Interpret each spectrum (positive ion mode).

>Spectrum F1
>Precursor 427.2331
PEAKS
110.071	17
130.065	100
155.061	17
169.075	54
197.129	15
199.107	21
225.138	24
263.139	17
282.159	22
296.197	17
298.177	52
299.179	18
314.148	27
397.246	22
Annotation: Ranked ion formulas (unconfirmed): C23H31N4O4+ (92% of fragment height). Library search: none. RT 4.0 min.

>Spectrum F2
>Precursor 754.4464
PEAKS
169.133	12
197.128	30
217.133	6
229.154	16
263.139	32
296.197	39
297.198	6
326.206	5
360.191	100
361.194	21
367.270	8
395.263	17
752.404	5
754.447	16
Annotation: Ion C39H60N7O8+, likely [M+H]+ of C39H59N7O8; structure open. Estimated probability 0.87. RT 4.0 min.
Ranked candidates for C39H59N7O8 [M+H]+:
- CC(C)C(N)C(=O)N1CCCC1C(=O)NC(C(=O)NC(C(=O)N1CCCC1C(=O)N1CCCC1C(=O)NC(Cc1ccccc1)C(=O)O)C(C)C)C(C)C (in silico) (12%)
- not listed (88%)
Fragment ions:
- 169.133 = C9H17N2O+
- 197.128 = C10H17N2O2+
- 217.133 = C13H17N2O+
- 229.154 = C11H21N2O3+
- 263.139 = C14H19N2O3+
- 754.447 = C39H60N7O8+ (precursor)

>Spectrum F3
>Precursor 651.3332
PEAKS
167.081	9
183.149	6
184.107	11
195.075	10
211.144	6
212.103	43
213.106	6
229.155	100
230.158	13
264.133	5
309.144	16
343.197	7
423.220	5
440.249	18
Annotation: Ion C30H47N6O10+, likely [M+H]+ of C30H46N6O10; structure open. A better scan would help confirm this. Estimated probability 0.86. RT 4.0 min.
Fragment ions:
- 167.081 = C8H11N2O2+
- 183.149 = C10H19N2O+
- 184.107 = C8H14N3O2+
- 211.144 = C11H19N2O2+
- 212.103 = C9H14N3O3+
- 229.155 = C11H21N2O3+

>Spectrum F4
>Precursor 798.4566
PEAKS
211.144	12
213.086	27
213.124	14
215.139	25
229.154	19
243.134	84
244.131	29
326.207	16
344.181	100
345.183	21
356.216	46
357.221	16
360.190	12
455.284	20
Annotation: Ion C37H64N7O12+, likely [M+H]+ of C37H63N7O12; structure open. Estimated probability 0.87. RT 4.0 min.
Fragment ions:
- 211.144 = C11H19N2O2+
- 213.124 = C10H17N2O3+
- 215.139 = C10H19N2O3+
- 229.154 = C11H21N2O3+

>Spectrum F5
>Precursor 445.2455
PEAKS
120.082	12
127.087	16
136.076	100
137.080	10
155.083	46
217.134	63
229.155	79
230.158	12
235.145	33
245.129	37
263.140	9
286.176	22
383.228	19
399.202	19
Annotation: Neutral losses: C2H6O to 399.202. Ranked ion formulas (unconfirmed): C23H33N4O5+ (96% of fragment height). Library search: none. RT 4.0 min.

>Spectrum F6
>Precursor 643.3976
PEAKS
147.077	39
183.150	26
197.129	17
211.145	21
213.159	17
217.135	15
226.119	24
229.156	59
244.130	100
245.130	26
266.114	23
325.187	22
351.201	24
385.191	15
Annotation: No formula scored well. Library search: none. RT 4.0 min.

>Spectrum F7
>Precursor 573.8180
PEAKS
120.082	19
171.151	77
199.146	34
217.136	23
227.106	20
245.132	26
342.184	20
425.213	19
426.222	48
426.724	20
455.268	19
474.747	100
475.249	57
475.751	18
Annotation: No formula scored well. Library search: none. RT 4.1 min.

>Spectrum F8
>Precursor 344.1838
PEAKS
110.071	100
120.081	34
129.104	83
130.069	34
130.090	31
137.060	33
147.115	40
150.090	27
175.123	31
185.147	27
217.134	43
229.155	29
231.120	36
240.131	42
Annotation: No formula scored well. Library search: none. RT 4.1 min.

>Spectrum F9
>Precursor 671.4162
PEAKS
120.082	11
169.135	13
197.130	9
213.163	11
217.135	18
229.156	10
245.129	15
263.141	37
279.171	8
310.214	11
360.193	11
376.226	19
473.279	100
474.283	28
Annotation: Tentatively CC(C)CC(NC(=O)C(Cc1ccccc1)NC(=O)C1CCCN1C(=O)C1CCCN1C(=O)C(NC(=O)C(N)C(C)C)C(C)C)C(=O)O or a related isomer (C35H54N6O7, [M+H]+). Estimated probability 0.55. RT 4.1 min.
Ranked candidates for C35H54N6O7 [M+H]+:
- CC(C)CC(NC(=O)C(Cc1ccccc1)NC(=O)C1CCCN1C(=O)C1CCCN1C(=O)C(NC(=O)C(N)C(C)C)C(C)C)C(=O)O (55%)
- CCC(C)C(NC(=O)C(Cc1ccccc1)NC(=O)C1CCCN1C(=O)C1CCCN1C(=O)C(NC(=O)C(N)C(C)C)C(C)C)C(=O)O (in silico) (5%)
- not listed (40%)
Fragment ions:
- 120.082 = C8H10N+
- 169.135 = C9H17N2O+
- 197.130 = C10H17N2O2+
- 213.163 = C16H21+
- 217.135 = C13H17N2O+
- 245.129 = C14H17N2O2+
- 473.279 = C25H37N4O5+ loss of C10H18N2O2

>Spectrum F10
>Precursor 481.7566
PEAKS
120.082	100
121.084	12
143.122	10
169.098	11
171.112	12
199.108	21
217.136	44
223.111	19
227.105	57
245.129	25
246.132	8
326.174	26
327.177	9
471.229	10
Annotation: No formula scored well. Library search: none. RT 4.1 min.

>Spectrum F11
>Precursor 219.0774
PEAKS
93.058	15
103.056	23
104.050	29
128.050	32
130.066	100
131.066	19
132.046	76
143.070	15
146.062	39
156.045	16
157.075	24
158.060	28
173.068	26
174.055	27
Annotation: Ion C11H11N2O3+, likely [M+H]+ of C11H10N2O3; structure open. Estimated probability 0.86. RT 4.2 min.
Fragment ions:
- 103.056 = C8H7+ loss of C3H4N2O3
- 104.050 = C7H6N+ loss of C4H5NO3
- 128.050 = C9H6N+ loss of C2H5NO3
- 130.066 = C9H8N+ loss of C2H3NO3
- 132.046 = C8H6NO+ loss of C3H5NO2
- 146.062 = C9H8NO+ loss of C2H3NO2
- 156.045 = C10H6NO+ loss of CH5NO2
- 157.075 = C10H9N2+ loss of CH2O3
- 158.060 = C10H8NO+ loss of CH3NO2
- 174.055 = C10H8NO2+ loss of CH3NO

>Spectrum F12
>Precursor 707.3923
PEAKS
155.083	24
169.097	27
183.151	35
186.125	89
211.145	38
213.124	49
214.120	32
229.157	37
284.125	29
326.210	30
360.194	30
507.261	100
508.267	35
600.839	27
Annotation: No formula scored well. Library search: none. RT 4.2 min.

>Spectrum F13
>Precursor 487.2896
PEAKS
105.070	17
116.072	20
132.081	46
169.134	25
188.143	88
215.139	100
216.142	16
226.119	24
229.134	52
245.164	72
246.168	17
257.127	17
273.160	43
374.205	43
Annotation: Ion C26H39N4O5+, likely [M+H]+ of C26H38N4O5; structure open. Estimated probability 0.74. RT 4.2 min.
Fragment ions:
- 105.070 = C8H9+
- 116.072 = C5H10NO2+
- 132.081 = C9H10N+
- 169.134 = C9H17N2O+
- 188.143 = C13H18N+
- 215.139 = C10H19N2O3+
- 226.119 = C10H16N3O3+
- 229.134 = C14H17N2O+
- 245.164 = C15H21N2O+
- 273.160 = C16H21N2O2+
- 374.205 = C20H28N3O4+ loss of C6H11NO

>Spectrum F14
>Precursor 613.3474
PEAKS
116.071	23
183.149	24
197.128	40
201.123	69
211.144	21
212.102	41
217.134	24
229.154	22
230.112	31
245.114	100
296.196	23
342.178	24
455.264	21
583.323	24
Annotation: Small ions: 116.071 C5H10NO2+. No formula scored well. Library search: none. RT 4.2 min.

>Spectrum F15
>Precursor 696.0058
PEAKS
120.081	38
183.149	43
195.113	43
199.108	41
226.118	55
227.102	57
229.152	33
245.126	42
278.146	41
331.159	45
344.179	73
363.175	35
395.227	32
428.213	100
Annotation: No formula scored well. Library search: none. RT 4.2 min.

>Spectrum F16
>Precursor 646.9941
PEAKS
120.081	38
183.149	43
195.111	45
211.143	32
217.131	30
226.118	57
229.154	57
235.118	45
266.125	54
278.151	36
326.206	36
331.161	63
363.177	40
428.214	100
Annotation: No formula scored well. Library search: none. RT 4.3 min.

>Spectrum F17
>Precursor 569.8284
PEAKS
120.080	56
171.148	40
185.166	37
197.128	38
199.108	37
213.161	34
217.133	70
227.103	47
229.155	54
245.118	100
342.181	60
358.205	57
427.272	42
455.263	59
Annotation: No formula scored well. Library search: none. RT 4.3 min.

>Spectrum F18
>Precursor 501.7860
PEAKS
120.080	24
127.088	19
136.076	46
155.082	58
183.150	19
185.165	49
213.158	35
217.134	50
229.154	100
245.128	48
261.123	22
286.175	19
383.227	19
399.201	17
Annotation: No formula scored well. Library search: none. RT 4.3 min.

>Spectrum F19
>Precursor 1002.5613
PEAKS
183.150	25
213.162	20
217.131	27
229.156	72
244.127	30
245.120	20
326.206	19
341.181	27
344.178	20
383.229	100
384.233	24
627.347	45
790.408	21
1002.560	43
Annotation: Ion C52H76N9O11+, likely [M+H]+ of C52H75N9O11; structure open. A better scan would help confirm this. Estimated probability 0.82. RT 4.3 min.
Fragment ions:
- 183.150 = C10H19N2O+
- 229.156 = C11H21N2O3+

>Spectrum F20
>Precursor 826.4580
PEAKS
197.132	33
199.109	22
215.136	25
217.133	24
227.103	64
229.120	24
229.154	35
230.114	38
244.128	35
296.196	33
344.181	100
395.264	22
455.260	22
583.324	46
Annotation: No formula scored well. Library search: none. RT 4.4 min.

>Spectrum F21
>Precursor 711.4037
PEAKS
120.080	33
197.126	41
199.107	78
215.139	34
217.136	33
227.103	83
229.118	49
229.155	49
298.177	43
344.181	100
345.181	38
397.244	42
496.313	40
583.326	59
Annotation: No formula scored well. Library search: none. RT 4.4 min.

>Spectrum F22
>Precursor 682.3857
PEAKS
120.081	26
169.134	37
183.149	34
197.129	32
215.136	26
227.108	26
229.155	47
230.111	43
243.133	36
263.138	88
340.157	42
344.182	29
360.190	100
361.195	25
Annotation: No formula scored well. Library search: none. RT 4.4 min.

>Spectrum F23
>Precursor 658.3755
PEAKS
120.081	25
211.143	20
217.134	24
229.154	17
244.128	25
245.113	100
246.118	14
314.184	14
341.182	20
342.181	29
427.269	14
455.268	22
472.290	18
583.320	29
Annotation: No formula scored well. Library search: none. RT 4.5 min.

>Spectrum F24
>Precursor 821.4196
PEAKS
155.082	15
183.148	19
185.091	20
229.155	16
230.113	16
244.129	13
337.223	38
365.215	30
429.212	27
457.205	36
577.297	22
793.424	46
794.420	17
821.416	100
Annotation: Ion C41H57N8O10+, likely [M+H]+ of C41H56N8O10; structure open. Estimated probability 0.77. RT 4.5 min.
Fragment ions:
- 155.082 = C7H11N2O2+
- 183.148 = C10H19N2O+
- 229.155 = C11H21N2O3+
- 793.424 = C40H57N8O9+ loss of CO
- 821.416 = C41H57N8O10+ (precursor)

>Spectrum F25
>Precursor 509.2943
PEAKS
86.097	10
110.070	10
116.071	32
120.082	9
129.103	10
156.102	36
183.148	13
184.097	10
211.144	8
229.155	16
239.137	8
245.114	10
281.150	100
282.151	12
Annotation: Ion C25H41N4O7+, likely [M+H]+ of C25H40N4O7; structure open. Likely class: Polypeptides. Estimated probability 0.89. RT 4.6 min.
Fragment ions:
- 86.097 = C5H12N+
- 110.070 = C5H8N3+
- 116.071 = C5H10NO2+
- 120.082 = C8H10N+
- 129.103 = C6H13N2O+
- 156.102 = C8H14NO2+
- 183.148 = C10H19N2O+
- 184.097 = C9H14NO3+
- 211.144 = C11H19N2O2+
- 229.155 = C11H21N2O3+
- 245.114 = C10H17N2O5+
- 281.150 = C14H21N2O4+

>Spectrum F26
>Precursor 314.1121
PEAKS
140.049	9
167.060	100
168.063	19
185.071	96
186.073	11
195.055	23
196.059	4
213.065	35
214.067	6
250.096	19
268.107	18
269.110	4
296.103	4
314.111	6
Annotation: [M+H]+ of C16H15N3O4; best candidate, uncertain: CC(O)C(NC(=O)c1cc2c(cn1)[nH]c1ccccc12)C(=O)O. Estimated probability 0.61. RT 4.6 min.
Ranked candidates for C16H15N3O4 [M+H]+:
- CC(O)C(NC(=O)c1cc2c(cn1)[nH]c1ccccc12)C(=O)O (61%)
- CC(O)C(NC(=O)c1nccc2c1[nH]c1ccccc12)C(=O)O (in silico) (4%)
- not listed (35%)
Fragment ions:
- 140.049 = C10H6N+ loss of C6H10N2O4
- 167.060 = C11H7N2+ loss of C5H9NO4
- 185.071 = C11H9N2O+ loss of C5H7NO3
- 195.055 = C12H7N2O+ loss of C4H9NO3
- 213.065 = C12H9N2O2+ loss of C4H7NO2
- 250.096 = C15H12N3O+ loss of CH2O2 + H2O
- 268.107 = C15H14N3O2+ loss of CH2O2
- 314.111 = C16H16N3O4+ (precursor)

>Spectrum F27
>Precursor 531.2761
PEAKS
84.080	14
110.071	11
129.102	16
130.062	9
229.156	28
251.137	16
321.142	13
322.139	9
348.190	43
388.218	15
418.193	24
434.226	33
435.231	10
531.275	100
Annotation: Ion C25H40N4NaO7+, likely [M+Na]+ of C25H40N4O7; structure open. A better scan would help confirm this. Estimated probability 0.84. RT 4.7 min.
Fragment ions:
- 84.080 = C5H10N+
- 129.102 = C6H13N2O+
- 531.275 = C25H40N4NaO7+ (precursor)

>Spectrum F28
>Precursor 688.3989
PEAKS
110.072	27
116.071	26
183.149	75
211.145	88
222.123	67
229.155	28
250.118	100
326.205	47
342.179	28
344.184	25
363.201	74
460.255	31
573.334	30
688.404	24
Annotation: Small ions: 116.071 C5H10NO2+. No formula scored well. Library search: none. RT 4.7 min.

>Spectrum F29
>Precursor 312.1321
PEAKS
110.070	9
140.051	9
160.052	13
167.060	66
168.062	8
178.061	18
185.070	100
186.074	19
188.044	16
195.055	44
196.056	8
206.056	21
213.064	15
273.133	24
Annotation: [M+H]+ of C17H17N3O3; best candidate, uncertain: CC(C)C(NC(=O)c1cc2c(cn1)[nH]c1ccccc12)C(=O)O. Estimated probability 0.70. RT 4.7 min.
Ranked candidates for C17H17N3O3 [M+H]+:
- CC(C)C(NC(=O)c1cc2c(cn1)[nH]c1ccccc12)C(=O)O (70%)
- not listed (30%)
Fragment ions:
- 110.070 = C5H8N3+
- 140.051 = C10H6N+ loss of C7H12N2O3
- 160.052 = C8H6N3O+ loss of C9H12O2
- 167.060 = C11H7N2+ loss of C6H11NO3
- 178.061 = C8H8N3O2+ loss of C9H10O
- 185.070 = C11H9N2O+ loss of C6H9NO2
- 188.044 = C9H6N3O2+ loss of C8H12O
- 195.055 = C12H7N2O+ loss of C5H11NO2
- 206.056 = C9H8N3O3+ loss of C8H10
- 213.064 = C12H9N2O2+ loss of C5H9NO

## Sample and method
Source given for the study: environmental samples
Mass spectrometer: maXis
Preparation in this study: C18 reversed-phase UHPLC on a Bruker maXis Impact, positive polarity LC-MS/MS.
Setting: cave
Material: bacterial isolate
Project: Cave Bacteria Metabolic Profiling
